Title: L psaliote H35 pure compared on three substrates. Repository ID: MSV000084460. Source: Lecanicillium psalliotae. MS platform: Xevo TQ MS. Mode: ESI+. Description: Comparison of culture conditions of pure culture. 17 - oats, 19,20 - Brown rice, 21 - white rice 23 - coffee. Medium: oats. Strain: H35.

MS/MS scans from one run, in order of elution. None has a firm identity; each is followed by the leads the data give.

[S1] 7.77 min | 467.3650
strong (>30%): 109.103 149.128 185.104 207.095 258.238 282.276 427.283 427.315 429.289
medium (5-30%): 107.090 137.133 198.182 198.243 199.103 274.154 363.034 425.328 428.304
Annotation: Low-mass fragments fit 137.133 C10H17+. No formula scored well. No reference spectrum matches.

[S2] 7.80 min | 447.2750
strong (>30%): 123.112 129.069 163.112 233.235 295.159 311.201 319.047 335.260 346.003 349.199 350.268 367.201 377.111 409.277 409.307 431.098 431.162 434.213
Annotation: Ion formula probably C26H39O6+.

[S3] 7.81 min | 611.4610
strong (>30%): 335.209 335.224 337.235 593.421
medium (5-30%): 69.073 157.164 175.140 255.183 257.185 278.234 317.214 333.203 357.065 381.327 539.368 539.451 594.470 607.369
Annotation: No formula scored well. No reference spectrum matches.

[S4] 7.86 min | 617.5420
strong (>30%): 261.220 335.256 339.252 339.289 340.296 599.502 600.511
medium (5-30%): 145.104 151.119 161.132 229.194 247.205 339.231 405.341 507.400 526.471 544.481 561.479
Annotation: Precursor loses C4H8 to 561.479. No formula scored well. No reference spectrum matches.

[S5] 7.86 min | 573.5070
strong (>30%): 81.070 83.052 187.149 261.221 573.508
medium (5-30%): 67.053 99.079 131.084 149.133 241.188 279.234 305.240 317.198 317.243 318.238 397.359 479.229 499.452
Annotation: Low-mass fragments fit 149.133 C11H17+, 81.070 C6H9+. No formula scored well. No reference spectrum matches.

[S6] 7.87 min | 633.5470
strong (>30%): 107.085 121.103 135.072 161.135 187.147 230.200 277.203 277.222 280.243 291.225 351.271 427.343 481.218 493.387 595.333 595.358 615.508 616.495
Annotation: Ion formula probably C40H73O5+.

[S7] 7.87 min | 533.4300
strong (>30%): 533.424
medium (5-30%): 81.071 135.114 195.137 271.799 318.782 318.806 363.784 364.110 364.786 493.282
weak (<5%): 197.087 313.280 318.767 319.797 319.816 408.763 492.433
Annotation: No formula scored well. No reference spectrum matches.

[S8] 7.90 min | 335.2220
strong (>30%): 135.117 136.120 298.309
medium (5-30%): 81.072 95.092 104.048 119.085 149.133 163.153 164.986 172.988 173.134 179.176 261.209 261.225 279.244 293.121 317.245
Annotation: Ion formula probably C20H31O4+.

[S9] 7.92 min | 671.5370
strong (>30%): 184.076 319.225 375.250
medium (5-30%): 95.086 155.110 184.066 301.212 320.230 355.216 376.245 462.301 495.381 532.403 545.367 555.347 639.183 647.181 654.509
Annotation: Low-mass fragments fit 95.086 C7H11+. No formula scored well. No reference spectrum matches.

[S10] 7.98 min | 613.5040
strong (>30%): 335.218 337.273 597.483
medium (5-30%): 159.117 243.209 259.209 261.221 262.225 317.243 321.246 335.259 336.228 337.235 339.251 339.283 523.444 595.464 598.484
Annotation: Low-mass fragments fit 159.117 C12H15+. No formula scored well. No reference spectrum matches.

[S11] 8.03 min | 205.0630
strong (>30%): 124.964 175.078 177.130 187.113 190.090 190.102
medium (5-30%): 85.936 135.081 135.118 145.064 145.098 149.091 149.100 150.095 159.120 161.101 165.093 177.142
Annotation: Low-mass fragments fit 145.098 C6H13N2O2+. No formula scored well. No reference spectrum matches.

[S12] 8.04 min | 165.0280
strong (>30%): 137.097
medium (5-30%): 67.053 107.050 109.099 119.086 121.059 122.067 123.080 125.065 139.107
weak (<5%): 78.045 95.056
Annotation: No formula scored well. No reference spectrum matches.

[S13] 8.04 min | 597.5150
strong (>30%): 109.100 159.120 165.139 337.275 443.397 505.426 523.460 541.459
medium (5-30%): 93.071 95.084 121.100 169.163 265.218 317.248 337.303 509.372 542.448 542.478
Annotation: Low-mass fragments fit 165.139 C10H17N2+, 93.071 C7H9+. No formula scored well. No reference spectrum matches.

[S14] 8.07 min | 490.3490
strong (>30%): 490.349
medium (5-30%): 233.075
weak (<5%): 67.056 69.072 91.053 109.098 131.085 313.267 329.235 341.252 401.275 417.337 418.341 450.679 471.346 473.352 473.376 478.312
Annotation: Low-mass fragments fit 131.085 C10H11+. No formula scored well. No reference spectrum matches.

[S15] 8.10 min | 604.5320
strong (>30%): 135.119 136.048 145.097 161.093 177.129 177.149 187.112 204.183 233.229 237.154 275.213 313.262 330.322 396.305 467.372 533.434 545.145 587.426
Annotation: Ion formula probably C36H71NNaO4+. Another ion of the same compound would help confirm this.

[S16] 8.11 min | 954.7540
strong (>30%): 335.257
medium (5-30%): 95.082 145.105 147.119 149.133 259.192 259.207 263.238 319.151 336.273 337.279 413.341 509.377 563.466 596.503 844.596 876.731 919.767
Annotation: Low-mass fragments fit 149.133 C11H17+. No formula scored well. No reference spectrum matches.

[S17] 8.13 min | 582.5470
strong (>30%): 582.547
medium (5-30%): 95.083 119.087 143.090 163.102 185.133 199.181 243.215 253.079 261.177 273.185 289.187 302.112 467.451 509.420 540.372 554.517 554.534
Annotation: Ion formula probably C36H72NO4+.

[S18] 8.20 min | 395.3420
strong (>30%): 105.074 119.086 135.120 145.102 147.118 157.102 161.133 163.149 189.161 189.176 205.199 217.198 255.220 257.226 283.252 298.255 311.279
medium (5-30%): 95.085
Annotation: Low-mass fragments fit 161.133 C12H17+, 157.102 C12H13+, 145.102 C11H13+, 119.086 C9H11+. No formula scored well. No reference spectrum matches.

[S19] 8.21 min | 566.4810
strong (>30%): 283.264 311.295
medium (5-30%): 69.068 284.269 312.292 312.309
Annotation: Candidate ion formulas, none certain: C34H64NO5+, score 0.31. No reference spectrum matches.

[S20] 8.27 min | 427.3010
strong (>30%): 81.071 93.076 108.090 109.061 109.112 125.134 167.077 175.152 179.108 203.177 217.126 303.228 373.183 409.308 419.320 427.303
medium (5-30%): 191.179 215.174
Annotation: Low-mass fragments fit 81.071 C6H9+. No formula scored well. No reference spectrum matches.

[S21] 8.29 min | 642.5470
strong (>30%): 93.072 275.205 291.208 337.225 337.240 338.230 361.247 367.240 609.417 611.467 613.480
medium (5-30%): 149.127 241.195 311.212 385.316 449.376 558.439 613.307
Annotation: Ion formula probably C41H72NO4+. This scan alone may not settle the call.

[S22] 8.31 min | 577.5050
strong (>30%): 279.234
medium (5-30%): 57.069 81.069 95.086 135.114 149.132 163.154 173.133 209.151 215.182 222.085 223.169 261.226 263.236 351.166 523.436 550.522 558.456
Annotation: Low-mass fragments fit 173.133 C13H17+, 95.086 C7H11+. No formula scored well. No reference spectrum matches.

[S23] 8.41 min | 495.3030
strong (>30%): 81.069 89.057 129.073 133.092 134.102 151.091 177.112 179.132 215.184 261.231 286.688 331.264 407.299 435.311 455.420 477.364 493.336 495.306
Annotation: Ion formula probably C29H45NaO3P+. Another ion of the same compound would help confirm this.

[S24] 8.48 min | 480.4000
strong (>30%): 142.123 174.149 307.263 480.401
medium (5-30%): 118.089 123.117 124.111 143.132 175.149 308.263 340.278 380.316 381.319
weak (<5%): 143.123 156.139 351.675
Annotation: Low-mass fragments fit 142.123 C8H16NO+, 123.117 C9H15+. No formula scored well. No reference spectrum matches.

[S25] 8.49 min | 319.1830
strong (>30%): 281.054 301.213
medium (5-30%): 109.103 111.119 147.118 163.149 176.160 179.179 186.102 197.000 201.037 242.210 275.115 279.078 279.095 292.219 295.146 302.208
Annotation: Low-mass fragments fit 163.149 C12H19+, 147.118 C11H15+. No formula scored well. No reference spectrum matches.
